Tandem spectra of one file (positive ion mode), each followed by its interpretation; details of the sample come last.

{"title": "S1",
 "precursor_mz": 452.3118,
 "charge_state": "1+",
 "msms": [[52.0393,4],[61.9642,4],[104.8776,5],[107.0856,7,"C8H11+"],[110.0714,10,"C5H8N3+"],[131.0706,5,"C6H11O3+"],[144.0811,8,"C10H10N+"],[154.1702,4],[161.8976,4],[173.0494,4],[173.1323,4,"C13H17+"],[189.1280,4,"C13H17O+"],[191.1073,4,"C12H15O2+"],[193.8667,5],[203.8759,4],[220.1267,5],[226.9164,5],[272.2098,5],[335.2405,4],[344.8504,5],[344.8711,5],[391.2963,6,"C23H39N2O3+ (loss of CH3NO2)"],[406.3063,47,"C23H40N3O3+ (loss of CH2O2)"],[407.3097,13],[408.3218,5,"C23H42N3O3+ (loss of CO2)"],[452.3125,100,"C24H42N3O5+ precursor"]]}
Annotation: Likely formula C24H41N3O5 ([M+H]+, ion C24H42N3O5+). This scan alone may not settle the call. Estimated probability 0.74. Retention time: 3.8 min.
Ranked candidates for C24H41N3O5 [M+H]+: O=C(O)CCCCCCCCCCCCCCCCC(=O)NC(Cc1cnc[nH]1)C(=O)O (in silico): 13%; something else: 87%

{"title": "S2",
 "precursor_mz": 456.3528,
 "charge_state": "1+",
 "msms": [[57.0340,9,"C3H5O+"],[59.0496,100,"C3H7O+"],[60.0530,4],[73.0650,8,"C4H9O+"],[79.9519,2],[81.0700,4],[93.8610,2],[97.1013,2],[99.0805,3],[103.0479,2],[115.0756,7,"C6H11O2+"],[117.0912,40,"C6H13O2+"],[118.0944,4],[131.1066,3],[159.1163,2],[175.1331,15,"C9H19O3+"],[175.1397,2],[180.0358,2],[226.1388,2],[230.2480,4,"C14H32NO+"],[233.1754,4],[332.2782,3],[379.2769,2],[385.3109,3],[386.3138,4],[392.9869,3],[394.4590,2]]}
Annotation: Likely formula C22H46O8 ([M+NH4]+, ion C22H50NO8+). Likely class: Organooxygen compounds. Estimated probability 0.85. Retention time: 4.2 min.

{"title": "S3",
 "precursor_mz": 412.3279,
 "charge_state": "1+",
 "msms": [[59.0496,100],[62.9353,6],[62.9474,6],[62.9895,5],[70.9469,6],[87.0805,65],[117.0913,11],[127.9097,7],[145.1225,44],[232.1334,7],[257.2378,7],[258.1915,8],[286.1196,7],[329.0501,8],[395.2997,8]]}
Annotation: Low-mass fragments fit 145.1225 C8H17O2+, 117.0913 C6H13O2+, 87.0805 C5H11O+, 59.0496 C3H7O+. No confident formula. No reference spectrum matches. Retention time: 4.3 min.

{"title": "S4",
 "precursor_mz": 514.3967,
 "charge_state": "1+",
 "msms": [[55.9029,3],[57.0340,6,"C3H5O+"],[59.0496,100,"C3H7O+"],[60.0531,5],[64.8984,2],[73.0651,7,"C4H9O+"],[83.9693,3],[115.0757,5,"C6H11O2+"],[117.0913,24,"C6H13O2+"],[142.9389,15],[175.1333,7,"C9H19O3+"],[206.1320,4],[214.7534,3],[216.0608,3],[233.1758,3],[271.3413,3],[300.6841,5],[481.2534,4]]}
Annotation: Likely formula C25H52O9 ([M+NH4]+, ion C25H56NO9+). Likely class: Organooxygen compounds. Estimated probability 0.88. Retention time: 4.5 min.
Ranked candidates for C25H52O9 [M+NH4]+: COC(C)COC(C)COC(C)COC(C)COC(C)COC(C)COC(C)COC(C)CO: 16%; COCC(C)OCC(C)OCC(C)OCC(C)OCC(C)OCC(C)OCC(C)OCC(C)O: 9%; something else: 75%

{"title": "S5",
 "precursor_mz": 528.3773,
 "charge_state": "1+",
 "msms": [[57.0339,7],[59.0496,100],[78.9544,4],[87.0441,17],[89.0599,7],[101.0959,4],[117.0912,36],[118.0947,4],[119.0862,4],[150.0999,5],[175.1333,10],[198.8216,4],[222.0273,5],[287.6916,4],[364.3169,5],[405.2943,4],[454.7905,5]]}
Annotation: Low-mass fragments fit 117.0912 C6H13O2+, 89.0599 C4H9O2+, 87.0441 C4H7O2+, 59.0496 C3H7O+, 57.0339 C3H5O+. No confident formula. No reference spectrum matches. Retention time: 4.5 min.

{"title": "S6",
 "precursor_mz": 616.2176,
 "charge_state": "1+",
 "msms": [[51.0222,4],[55.9907,4],[66.9674,4],[83.8740,5],[99.0890,6],[105.0701,6,"C8H9+"],[121.0287,9,"C7H5O2+"],[137.0601,100,"C8H9O2+"],[161.0598,88,"C10H9O2+"],[162.0628,5],[199.0758,20,"C13H11O2+"],[231.0802,13,"C17H11O+"],[259.0753,28,"C18H11O2+"],[260.0825,21],[263.1075,9,"C18H15O2+"],[276.0783,12,"C18H12O3+•"],[291.1015,99,"C19H15O3+"],[292.1050,21],[316.8184,6],[323.1276,65,"C20H19O4+"],[324.1308,14],[393.4692,6],[404.4985,6],[411.9608,6],[523.9599,6]]}
Annotation: Likely Quiquesetinerviusin a, COc1cc(C2Oc3c(OC)cc(C=CCOC(=O)c4ccc(O)cc4)cc3C2COC(=O)c2ccc(O)cc2)ccc1O (C34H30O10, [M+NH4]+). Estimated probability 0.74. Retention time: 4.8 min.
Ranked candidates for C34H30O10 [M+NH4]+: Quiquesetinerviusin a, COc1cc(C2Oc3c(OC)cc(C=CCOC(=O)c4ccc(O)cc4)cc3C2COC(=O)c2ccc(O)cc2)ccc1O: 74%; something else: 26%

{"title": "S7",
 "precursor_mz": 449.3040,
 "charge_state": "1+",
 "msms": [[54.0202,5],[55.0734,6],[57.0340,12,"C3H5O+"],[64.9777,6],[67.0546,14,"C5H7+"],[69.0702,8,"C5H9+"],[71.0493,6,"C4H7O+"],[71.0857,6,"C5H11+"],[81.0701,18,"C6H9+"],[83.0857,16,"C6H11+"],[83.9105,7],[89.0600,7],[90.9767,9],[91.8890,18],[91.9165,8],[95.0856,23,"C7H11+"],[97.1013,15,"C7H13+"],[98.9842,63,"H4O4P+"],[105.0907,7,"C5H13O2+"],[107.1384,8],[109.1013,23,"C8H13+"],[109.9936,7],[123.1171,13,"C9H15+"],[127.0157,31,"C2H8O4P+"],[155.0105,100,"C3H8O5P+"],[183.0421,97,"C5H12O5P+"],[198.8844,8],[201.0530,19,"C5H14O6P+"],[220.2183,8],[227.0207,8],[349.4116,8],[352.7423,7],[433.8692,8]]}
Annotation: Tentatively the lipid LPA O-20:2 (C23H45O6P, [M+H]+). Estimated probability 0.64. Retention time: 5.1 min.

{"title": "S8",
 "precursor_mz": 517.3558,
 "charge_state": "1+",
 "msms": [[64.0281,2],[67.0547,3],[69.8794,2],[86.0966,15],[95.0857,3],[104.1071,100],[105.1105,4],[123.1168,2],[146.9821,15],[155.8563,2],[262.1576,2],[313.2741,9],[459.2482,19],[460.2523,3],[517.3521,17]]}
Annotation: Low-mass fragments fit 104.1071 C5H14NO+, 86.0966 C5H12N+. No confident formula. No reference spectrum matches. Retention time: 5.3 min.

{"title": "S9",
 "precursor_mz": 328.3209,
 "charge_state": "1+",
 "msms": [[50.9568,1],[55.9216,1],[56.9335,1],[57.0703,5,"C4H9+"],[58.0656,11,"C3H8N+"],[62.8839,1],[67.0547,2,"C5H7+"],[71.0494,1,"C4H7O+"],[71.0858,3,"C5H11+"],[74.0603,2,"C3H8NO+"],[81.0701,3,"C6H9+"],[85.1012,2,"C6H13+"],[90.9766,3],[91.8872,1],[98.9842,2],[104.0707,20,"C4H10NO2+"],[109.1015,2,"C8H13+"],[118.9959,1],[133.1012,1,"C10H13+ (loss of C10H29NO2)"],[135.1168,2,"C10H15+ (loss of C10H27NO2)"],[137.0570,2],[183.7892,2],[220.9347,3],[221.1540,2],[221.9404,1],[274.2083,2],[328.3211,100,"C20H42NO2+ precursor"]]}
Annotation: Likely formula C20H41NO2 ([M+H]+, ion C20H42NO2+). Estimated probability 0.78. Retention time: 5.5 min.

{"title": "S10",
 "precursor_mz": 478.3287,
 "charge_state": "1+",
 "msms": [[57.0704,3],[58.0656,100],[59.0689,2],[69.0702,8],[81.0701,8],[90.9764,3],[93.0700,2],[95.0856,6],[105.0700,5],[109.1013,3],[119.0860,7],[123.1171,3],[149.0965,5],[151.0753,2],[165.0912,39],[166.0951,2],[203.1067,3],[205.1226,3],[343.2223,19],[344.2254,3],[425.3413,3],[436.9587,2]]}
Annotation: Low-mass fragments fit 165.0912 C10H13O2+, 149.0965 C10H13O+, 119.0860 C9H11+, 105.0700 C8H9+, 95.0856 C7H11+, 81.0701 C6H9+, 69.0702 C5H9+, 58.0656 C3H8N+. No confident formula. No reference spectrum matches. Retention time: 5.6 min.

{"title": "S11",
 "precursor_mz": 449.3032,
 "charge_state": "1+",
 "msms": [[55.0547,3],[57.0340,4],[67.0546,4],[69.0702,8,"C5H9+"],[71.0857,4],[81.0701,20,"C6H9+"],[83.0857,10,"C6H11+"],[93.0698,4,"C7H9+"],[95.0856,22,"C7H11+"],[96.8830,4],[97.0649,5,"C6H9O+"],[97.1013,11,"C7H13+"],[98.9842,41,"H4O4P+"],[107.0857,4],[109.1013,11,"C8H13+"],[119.0858,5,"C9H11+"],[121.1015,6,"C9H13+"],[123.0807,4],[123.1172,6,"C9H15+"],[127.0157,22,"C2H8O4P+"],[135.1169,5,"C10H15+"],[149.0963,4],[149.1330,4],[151.0757,7,"C9H11O2+"],[155.0105,100,"C3H8O5P+"],[165.8562,3],[177.0916,7,"C11H13O2+"],[183.0421,63,"C5H12O5P+"],[184.0460,3],[191.1069,7,"C12H15O2+"],[201.0525,6,"C5H14O6P+"],[207.1019,3],[315.1909,5],[381.1983,4],[407.8067,4]]}
Annotation: Tentatively the lipid LPA O-20:2 (C23H45O6P, [M+H]+). Estimated probability 0.65. Retention time: 5.7 min.

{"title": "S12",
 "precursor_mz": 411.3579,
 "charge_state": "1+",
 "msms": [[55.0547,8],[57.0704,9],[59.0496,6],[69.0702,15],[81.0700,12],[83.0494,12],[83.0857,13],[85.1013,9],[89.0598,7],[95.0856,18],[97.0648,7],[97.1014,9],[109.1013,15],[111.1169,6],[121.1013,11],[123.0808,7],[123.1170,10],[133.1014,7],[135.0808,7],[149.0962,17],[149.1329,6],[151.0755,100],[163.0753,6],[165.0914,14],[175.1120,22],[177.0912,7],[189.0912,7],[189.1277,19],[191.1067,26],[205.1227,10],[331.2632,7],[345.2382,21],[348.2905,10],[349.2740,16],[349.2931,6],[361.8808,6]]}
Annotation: Ranked ion formulas (unconfirmed): C24H47N2O3+ (score 0.71, explains 90%). Top candidate: [M+H]+ of C24H46N2O3. Under C24H47N2O3+: fragment formulas: 348.2905 C22H38NO2+, 205.1227 C13H17O2+, 191.1067 C12H15O2+, 189.1277 C13H17O+, 189.0912 C12H13O2+, 177.0912 C11H13O2+, 175.1120 C12H15O+, 165.0914 C10H13O2+, 163.0753 C10H11O2+, 151.0755 C9H11O2+, 149.1329 C11H17+, 149.0962 C10H13O+, 135.0808 C9H11O+, 133.1014 C10H13+, 123.1170 C9H15+, 123.0808 C8H11O+, 121.1013 C9H13+, 111.1169 C8H15+, 109.1013 C8H13+, 97.1014 C7H13+, 97.0648 C6H9O+, 95.0856 C7H11+, 85.1013 C6H13+, 83.0857 C6H11+, 83.0494 C5H7O+, 81.0700 C6H9+, 69.0702 C5H9+, 59.0496 C3H7O+, 57.0704 C4H9+, 55.0547 C4H7+. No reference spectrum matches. Retention time: 5.8 min.

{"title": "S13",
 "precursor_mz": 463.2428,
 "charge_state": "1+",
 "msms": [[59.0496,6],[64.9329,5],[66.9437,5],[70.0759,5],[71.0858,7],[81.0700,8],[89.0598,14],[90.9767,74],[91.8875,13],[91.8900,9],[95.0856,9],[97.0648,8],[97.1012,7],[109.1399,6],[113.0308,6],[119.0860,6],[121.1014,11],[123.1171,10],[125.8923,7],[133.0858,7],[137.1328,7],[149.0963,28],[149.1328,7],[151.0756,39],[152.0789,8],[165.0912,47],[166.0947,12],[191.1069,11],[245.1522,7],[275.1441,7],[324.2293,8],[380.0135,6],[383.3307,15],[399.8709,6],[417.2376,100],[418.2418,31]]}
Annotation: Precursor loses CH2O2 to 417.2376. Low-mass fragments fit 165.0912 C10H13O2+, 151.0756 C9H11O2+, 149.1328 C11H17+, 149.0963 C10H13O+, 137.1328 C10H17+, 133.0858 C6H13O3+, 123.1171 C9H15+, 121.1014 C9H13+, 119.0860 C9H11+, 97.1012 C7H13+, 97.0648 C6H9O+, 95.0856 C7H11+, 89.0598 C4H9O2+, 81.0700 C6H9+, 71.0858 C5H11+, 59.0496 C3H7O+. No confident formula. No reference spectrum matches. Retention time: 5.9 min.

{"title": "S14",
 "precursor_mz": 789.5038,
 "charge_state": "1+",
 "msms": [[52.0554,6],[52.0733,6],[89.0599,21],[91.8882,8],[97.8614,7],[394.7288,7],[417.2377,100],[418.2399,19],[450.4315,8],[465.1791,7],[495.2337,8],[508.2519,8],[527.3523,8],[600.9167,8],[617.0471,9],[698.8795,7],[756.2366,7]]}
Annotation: Ion formula probably C38H79O12P2+. Another ion of the same compound would help confirm this. Retention time: 6.1 min.

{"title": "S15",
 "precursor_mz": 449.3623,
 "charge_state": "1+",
 "msms": [[67.0546,8,"C5H7+"],[69.0702,17,"C5H9+"],[75.8857,5],[81.0700,20,"C6H9+"],[83.0857,17,"C6H11+"],[95.0856,12,"C7H11+"],[97.0647,7,"C6H9O+"],[97.1014,8,"C7H13+"],[98.9844,34],[109.1014,14,"C8H13+"],[123.1168,6,"C9H15+"],[127.9742,6],[135.0808,7,"C9H11O+"],[151.0757,100,"C9H11O2+"],[152.0789,9],[155.0107,51],[164.0834,19,"C10H12O2+•"],[177.0369,6],[177.0913,25,"C11H13O2+"],[183.0419,39],[185.1055,6],[189.0904,7,"C12H13O2+"],[191.1070,68,"C12H15O2+"],[192.1101,16],[205.1227,23,"C13H17O2+"],[221.1176,7,"C13H17O3+"],[302.8184,6],[372.7993,6],[430.3447,7],[431.3506,18],[431.5229,7],[432.3529,7]]}
Annotation: Ion formula probably C28H49O4+. Estimated probability 0.56. Retention time: 6.2 min.

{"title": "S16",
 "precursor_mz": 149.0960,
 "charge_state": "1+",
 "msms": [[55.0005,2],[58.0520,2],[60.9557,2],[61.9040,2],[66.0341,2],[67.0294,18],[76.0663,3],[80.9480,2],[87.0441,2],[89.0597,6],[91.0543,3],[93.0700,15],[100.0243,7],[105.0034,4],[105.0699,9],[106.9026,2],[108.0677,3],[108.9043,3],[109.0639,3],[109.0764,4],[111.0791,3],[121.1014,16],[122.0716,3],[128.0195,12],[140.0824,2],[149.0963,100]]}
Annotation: Likely formula C10H12O ([M+H]+, ion C10H13O+). Retention time: 6.6 min.

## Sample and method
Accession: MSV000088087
